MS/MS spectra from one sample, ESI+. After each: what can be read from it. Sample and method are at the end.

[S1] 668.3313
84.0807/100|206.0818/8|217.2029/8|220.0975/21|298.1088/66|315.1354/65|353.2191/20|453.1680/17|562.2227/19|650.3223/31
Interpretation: Low-mass fragments fit 84.0807 C5H10N+. Often a marker: 84.0807 (lysine or pipecolate immonium); isomers are possible. No formula scored well. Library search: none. RT = 5.1 min

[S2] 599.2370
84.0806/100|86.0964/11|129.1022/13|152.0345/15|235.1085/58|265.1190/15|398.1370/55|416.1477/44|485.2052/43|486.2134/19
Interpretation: Low-mass fragments fit 129.1022 C6H13N2O+, 86.0964 C5H12N+, 84.0806 C5H10N+. Often a marker: 84.0806 (lysine or pipecolate immonium); isomers are possible. No formula scored well. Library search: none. RT = 5.1 min

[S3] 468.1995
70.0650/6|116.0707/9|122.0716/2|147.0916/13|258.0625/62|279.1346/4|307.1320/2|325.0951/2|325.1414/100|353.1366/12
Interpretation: Low-mass fragments fit 147.0916 C9H11N2+, 116.0707 C5H10NO2+, 70.0650 C4H8N+. Candidate ion formulas, none certain: C22H26N7O5+ (score 0.14, explains 97%); C21H30N3O9+ (score 0.12, explains 97%). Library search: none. RT = 5.1 min

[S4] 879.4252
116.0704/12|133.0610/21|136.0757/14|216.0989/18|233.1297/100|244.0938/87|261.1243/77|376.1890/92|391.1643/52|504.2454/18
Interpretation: Ion C43H59N8O12+, likely [M+H]+ of C43H58N8O12; structure open. RT = 5.1 min.
Assigned peaks: 391.1643: C23H23N2O4+; 261.1243: C14H17N2O3+; 216.0989: C9H10N7+; 136.0757: C8H10NO+; 133.0610: C4H9N2O3+; 116.0704: C5H10NO2+

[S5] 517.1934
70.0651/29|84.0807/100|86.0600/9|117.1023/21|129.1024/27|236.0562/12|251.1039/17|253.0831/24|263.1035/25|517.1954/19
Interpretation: Low-mass fragments fit 129.1024 C6H13N2O+, 117.1023 C5H13N2O+, 86.0600 C4H8NO+, 84.0807 C5H10N+, 70.0651 C4H8N+. Often a marker: 84.0807 (lysine or pipecolate immonium), 70.0651 (proline immonium); isomers are possible. No formula scored well. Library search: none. RT = 5.1 min

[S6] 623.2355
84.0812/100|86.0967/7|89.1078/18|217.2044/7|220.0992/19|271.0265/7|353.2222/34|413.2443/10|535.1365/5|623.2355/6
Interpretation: Low-mass fragments fit 89.1078 C4H13N2+, 86.0967 C5H12N+, 84.0812 C5H10N+. Often a marker: 84.0812 (lysine or pipecolate immonium); isomers are possible. No formula scored well. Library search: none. RT = 5.1 min

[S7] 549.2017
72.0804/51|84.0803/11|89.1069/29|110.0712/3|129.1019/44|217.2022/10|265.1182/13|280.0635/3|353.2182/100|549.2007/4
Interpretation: Low-mass fragments fit 89.1069 C4H13N2+, 84.0803 C5H10N+, 72.0804 C4H10N+. No formula scored well. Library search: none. RT = 5.1 min

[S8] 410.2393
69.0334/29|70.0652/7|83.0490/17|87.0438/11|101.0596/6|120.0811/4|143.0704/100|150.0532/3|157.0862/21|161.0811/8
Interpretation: Candidate ion formulas, none certain: C18H36NO9+ (score 0.88, explains 92%). If C18H36NO9+: fragment formulas: 161.0811 C7H13O4+, 157.0862 C8H13O3+, 143.0704 C7H11O3+, 101.0596 C5H9O2+, 87.0438 C4H7O2+, 83.0490 C5H7O+, 69.0334 C4H5O+. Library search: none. RT = 5.1 min

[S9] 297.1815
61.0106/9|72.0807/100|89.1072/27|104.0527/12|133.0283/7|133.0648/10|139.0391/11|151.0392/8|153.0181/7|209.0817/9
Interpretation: Ion C15H25N2O4+, likely [M+H]+ of C15H24N2O4; structure open. RT = 5.1 min.
Assigned peaks: 209.0817: C11H13O4+ (loss of C4H12N2); 153.0181: C7H5O4+ (loss of C8H20N2); 151.0392: C8H7O3+ (loss of C7H18N2O); 139.0391: C7H7O3+ (loss of C8H18N2O); 133.0648: C9H9O+ (loss of C6H16N2O3); 133.0283: C8H5O2+ (loss of C7H20N2O2); 89.1072: C4H13N2+; 72.0807: C4H10N+

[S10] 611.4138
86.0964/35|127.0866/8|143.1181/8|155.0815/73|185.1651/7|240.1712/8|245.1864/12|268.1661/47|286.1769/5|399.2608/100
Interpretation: Ion C30H55N6O7+, likely [M+H]+ of C30H54N6O7; structure open. Class: Polypeptides. A better scan would help confirm this. RT = 5.1 min.
Assigned peaks: 399.2608: C19H35N4O5+; 286.1769: C13H24N3O4+; 268.1661: C13H22N3O3+; 245.1864: C12H25N2O3+; 240.1712: C12H22N3O2+; 185.1651: C10H21N2O+; 155.0815: C7H11N2O2+; 143.1181: C7H15N2O+; 127.0866: C6H11N2O+; 86.0964: C5H12N+

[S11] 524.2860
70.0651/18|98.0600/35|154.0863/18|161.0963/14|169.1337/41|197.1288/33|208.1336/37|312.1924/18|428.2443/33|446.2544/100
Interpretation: Ion C27H42NO9+, likely [M+H]+ of C27H41NO9; structure open. RT = 5.2 min.
Assigned peaks: 446.2544: C25H36NO6+ (loss of C2H6O3); 428.2443: C25H34NO5+ (loss of C2H8O4); 312.1924: C17H28O5+•; 208.1336: C12H18NO2+; 161.0963: C11H13O+; 154.0863: C8H12NO2+; 98.0600: C5H8NO+; 70.0651: C4H8N+

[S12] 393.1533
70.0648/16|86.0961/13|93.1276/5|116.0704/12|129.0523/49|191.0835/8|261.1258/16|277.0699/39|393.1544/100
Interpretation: Low-mass fragments fit 116.0704 C5H10NO2+, 86.0961 C5H12N+, 70.0648 C4H8N+. Often a marker: 86.0961 (leucine or isoleucine immonium), 70.0648 (proline immonium); isomers are possible. No formula scored well. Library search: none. RT = 5.2 min

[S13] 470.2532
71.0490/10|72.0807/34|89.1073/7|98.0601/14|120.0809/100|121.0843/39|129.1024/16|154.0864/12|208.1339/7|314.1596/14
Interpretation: Low-mass fragments fit 154.0864 C8H12NO2+, 129.1024 C6H13N2O+, 120.0809 C8H10N+, 98.0601 C5H8NO+, 89.1073 C4H13N2+, 72.0807 C4H10N+, 71.0490 C4H7O+. Often a marker: 120.0809 (phenylalanine immonium); isomers are possible. No formula scored well. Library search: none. RT = 5.2 min

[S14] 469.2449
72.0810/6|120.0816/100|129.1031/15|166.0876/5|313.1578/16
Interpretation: Ion formula probably C25H33N4O5+. Another ion of the same compound would help confirm this. RT = 5.2 min.
Assigned peaks: 313.1578: C23H21O+ (loss of C2H12N4O4); 129.1031: C6H13N2O+; 120.0816: C8H10N+; 72.0810: C4H10N+

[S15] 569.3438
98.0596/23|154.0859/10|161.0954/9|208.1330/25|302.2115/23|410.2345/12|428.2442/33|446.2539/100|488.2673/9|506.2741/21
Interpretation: Ion formula probably C29H49N2O9+. RT = 5.3 min

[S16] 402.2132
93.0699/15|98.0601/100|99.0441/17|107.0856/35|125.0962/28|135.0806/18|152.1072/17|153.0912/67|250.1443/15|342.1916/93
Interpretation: Ion C19H32NO8+, likely [M+H]+ of C19H31NO8; structure open. RT = 5.3 min.
Assigned peaks: 342.1916: C17H28NO6+ (loss of C2H4O2); 250.1443: C14H20NO3+ (loss of C5H12O5); 153.0912: C9H13O2+; 152.1072: C9H14NO+; 135.0806: C9H11O+; 125.0962: C8H13O+; 107.0856: C8H11+; 99.0441: C5H7O2+; 98.0601: C5H8NO+; 93.0699: C7H9+

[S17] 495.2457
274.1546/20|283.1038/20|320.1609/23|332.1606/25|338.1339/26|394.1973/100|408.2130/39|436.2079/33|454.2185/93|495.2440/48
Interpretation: Candidate ion formulas, none certain: C23H35N4O8+ (score 0.11, explains 100%). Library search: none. RT = 5.3 min

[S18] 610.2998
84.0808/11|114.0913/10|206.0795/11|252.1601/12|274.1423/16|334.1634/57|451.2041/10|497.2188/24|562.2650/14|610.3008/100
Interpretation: Low-mass fragments fit 114.0913 C6H12NO+, 84.0808 C5H10N+. Often a marker: 84.0808 (lysine or pipecolate immonium); isomers are possible. No formula scored well. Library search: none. RT = 5.3 min

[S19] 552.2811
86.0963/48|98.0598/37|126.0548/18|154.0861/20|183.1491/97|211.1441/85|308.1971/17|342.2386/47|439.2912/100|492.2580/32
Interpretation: Ion C28H42NO10+, likely [M+H]+ of C28H41NO10; structure open. RT = 5.3 min

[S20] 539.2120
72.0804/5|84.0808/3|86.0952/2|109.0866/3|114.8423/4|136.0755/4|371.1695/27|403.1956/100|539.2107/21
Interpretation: Low-mass fragments fit 72.0804 C4H10N+. Candidate ion formulas, none certain: C20H36N4O11P+ (score 0.16, explains 81%). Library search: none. RT = 5.3 min

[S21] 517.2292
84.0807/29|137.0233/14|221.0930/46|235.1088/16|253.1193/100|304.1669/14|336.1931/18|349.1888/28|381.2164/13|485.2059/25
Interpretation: Low-mass fragments fit 84.0807 C5H10N+. Often a marker: 84.0807 (lysine or pipecolate immonium); isomers are possible. No formula scored well. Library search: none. RT = 5.3 min

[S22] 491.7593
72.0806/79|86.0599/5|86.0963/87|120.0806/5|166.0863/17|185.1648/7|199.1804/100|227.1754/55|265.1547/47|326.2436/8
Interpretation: Low-mass fragments fit 86.0963 C5H12N+, 72.0806 C4H10N+. Often a marker: 86.0963 (leucine or isoleucine immonium); isomers are possible. No formula scored well. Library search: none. RT = 5.3 min

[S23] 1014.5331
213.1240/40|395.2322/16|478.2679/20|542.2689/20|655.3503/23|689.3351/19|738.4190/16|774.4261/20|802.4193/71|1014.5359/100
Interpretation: No formula scored well. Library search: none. RT = 5.3 min

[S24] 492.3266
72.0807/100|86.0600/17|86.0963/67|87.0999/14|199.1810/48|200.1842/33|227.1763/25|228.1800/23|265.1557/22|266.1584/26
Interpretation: Low-mass fragments fit 86.0963 C5H12N+, 86.0600 C4H8NO+, 72.0807 C4H10N+. Often a marker: 86.0963 (leucine or isoleucine immonium); isomers are possible. Candidate ion formulas, none certain: C27H46N3O3S+ (score 0.27, explains 81%). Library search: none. RT = 5.3 min

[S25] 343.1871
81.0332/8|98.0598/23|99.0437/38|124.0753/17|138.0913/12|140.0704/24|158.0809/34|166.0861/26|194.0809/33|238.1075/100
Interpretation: Ion formula probably C16H27N2O6+. RT = 5.4 min.
Assigned peaks: 238.1075: C12H16NO4+ (loss of C4H11NO2); 194.0809: C10H12NO3+ (loss of C6H15NO3); 166.0861: C9H12NO2+ (loss of C7H15NO4); 158.0809: C7H12NO3+ (loss of C9H15NO3); 140.0704: C7H10NO2+; 138.0913: C8H12NO+; 124.0753: C7H10NO+; 99.0437: C5H7O2+; 98.0598: C5H8NO+; 81.0332: C5H5O+

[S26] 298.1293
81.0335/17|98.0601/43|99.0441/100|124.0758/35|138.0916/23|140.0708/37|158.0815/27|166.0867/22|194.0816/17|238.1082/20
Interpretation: Ion formula probably C14H20NO6+. RT = 5.4 min.
Assigned peaks: 238.1082: C12H16NO4+ (loss of C2H4O2); 194.0816: C10H12NO3+ (loss of C4H8O3); 166.0867: C9H12NO2+ (loss of C5H8O4); 158.0815: C7H12NO3+ (loss of C7H8O3); 140.0708: C7H10NO2+ (loss of C7H10O4); 138.0916: C8H12NO+ (loss of C6H8O5); 124.0758: C7H10NO+ (loss of C7H10O5); 99.0441: C5H7O2+ (loss of C9H13NO4); 98.0601: C5H8NO+; 81.0335: C5H5O+

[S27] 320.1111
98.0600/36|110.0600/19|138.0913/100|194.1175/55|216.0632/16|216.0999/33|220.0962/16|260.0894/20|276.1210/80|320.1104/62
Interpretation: Ion formula probably C14H19NNaO6+. Another ion of the same compound would help confirm this. RT = 5.4 min.
Assigned peaks: 320.1104: C14H19NNaO6+ precursor; 276.1210: C13H19NNaO4+ (loss of CO2); 260.0894: C12H15NNaO4+ (loss of C2H4O2); 220.0962: C12H14NO3+ (loss of C2H5NaO3); 216.0999: C11H15NNaO2+ (loss of C3H4O4); 216.0632: C10H11NNaO3+ (loss of C4H8O3); 194.1175: C11H16NO2+ (loss of C3H3NaO4); 138.0913: C8H12NO+ (loss of C6H7NaO5); 110.0600: C6H8NO+; 98.0600: C5H8NO+

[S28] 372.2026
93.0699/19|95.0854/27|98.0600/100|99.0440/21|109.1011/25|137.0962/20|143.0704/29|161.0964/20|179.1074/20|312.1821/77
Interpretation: Low-mass fragments fit 143.0704 C7H11O3+, 137.0962 C9H13O+, 109.1011 C8H13+, 99.0440 C5H7O2+, 98.0600 C5H8NO+, 95.0854 C7H11+, 93.0699 C7H9+. No formula scored well. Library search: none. RT = 5.4 min

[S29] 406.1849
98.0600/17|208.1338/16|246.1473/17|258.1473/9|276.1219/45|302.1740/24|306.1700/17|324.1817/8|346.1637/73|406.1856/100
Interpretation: Neutral losses: C2H4O2 to 346.1637. Low-mass fragments fit 98.0600 C5H8NO+. Candidate ion formulas, none certain: C19H29NNaO7+ (score 0.12, explains 91%). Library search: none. RT = 5.4 min

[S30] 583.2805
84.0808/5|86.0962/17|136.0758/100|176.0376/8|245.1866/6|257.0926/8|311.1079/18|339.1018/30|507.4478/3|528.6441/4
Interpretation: Low-mass fragments fit 136.0758 C8H10NO+, 86.0962 C5H12N+, 84.0808 C5H10N+. Often a marker: 136.0758 (tyrosine immonium), 86.0962 (leucine or isoleucine immonium); isomers are possible. Candidate ion formulas, none certain: C35H39N2O6+ (score 0.17, explains 82%). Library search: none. RT = 5.4 min

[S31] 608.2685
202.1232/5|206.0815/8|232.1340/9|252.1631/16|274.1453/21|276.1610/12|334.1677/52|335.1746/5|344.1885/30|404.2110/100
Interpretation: Ion formula probably C28H43NNaO12+. Another ion of the same compound would help confirm this. RT = 5.5 min.
Assigned peaks: 404.2110: C15H34NO11+; 232.1340: C14H18NO2+; 206.0815: C11H12NO3+; 202.1232: C13H16NO+

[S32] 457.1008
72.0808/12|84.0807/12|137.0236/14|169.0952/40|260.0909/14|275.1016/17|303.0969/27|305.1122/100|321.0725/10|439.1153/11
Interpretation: Ion C20H22KN2O8+, likely [M+K]+ of C20H22N2O8; structure open. Another ion of the same compound would help confirm this. RT = 5.5 min.
Assigned peaks: 305.1122: C15H17N2O5+ (loss of C5H5KO3); 303.0969: C15H15N2O5+ (loss of C5H7KO3); 275.1016: C14H15N2O4+ (loss of C6H7KO4); 260.0909: C14H14NO4+ (loss of C6H8KNO4); 137.0236: C7H5O3+; 84.0807: C5H10N+; 72.0808: C4H10N+

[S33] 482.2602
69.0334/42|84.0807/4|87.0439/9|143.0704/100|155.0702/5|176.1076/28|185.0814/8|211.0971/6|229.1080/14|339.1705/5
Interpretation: Candidate ion formulas, none certain: C21H40NO11+ (score 0.87, explains 83%). If right, neutral C21H36O11, [M+NH4]+. If C21H40NO11+: fragment formulas: 229.1080 C11H17O5+, 211.0971 C11H15O4+, 185.0814 C9H13O4+, 176.1076 C11H14NO+, 155.0702 C8H11O3+, 143.0704 C7H11O3+, 87.0439 C4H7O2+, 69.0334 C4H5O+. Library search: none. RT = 5.5 min

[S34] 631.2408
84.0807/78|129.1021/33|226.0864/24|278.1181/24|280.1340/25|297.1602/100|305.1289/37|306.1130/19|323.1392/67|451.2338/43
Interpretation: Ion formula probably C33H35N4O9+. RT = 5.5 min.
Assigned peaks: 451.2338: C25H31N4O4+ (loss of C8H4O5); 323.1392: C19H19N2O3+; 306.1130: C19H16NO3+; 297.1602: C18H21N2O2+; 280.1340: C18H18NO2+; 278.1181: C18H16NO2+; 226.0864: C14H12NO2+; 129.1021: C6H13N2O+; 84.0807: C5H10N+

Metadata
Organism or sample type: Burkholderia
Mass spectrometer: Orbitrap ID-X
Extract: butanol
Method: Orbitrap ID-X LC-MS/MS
Medium: M9
Title: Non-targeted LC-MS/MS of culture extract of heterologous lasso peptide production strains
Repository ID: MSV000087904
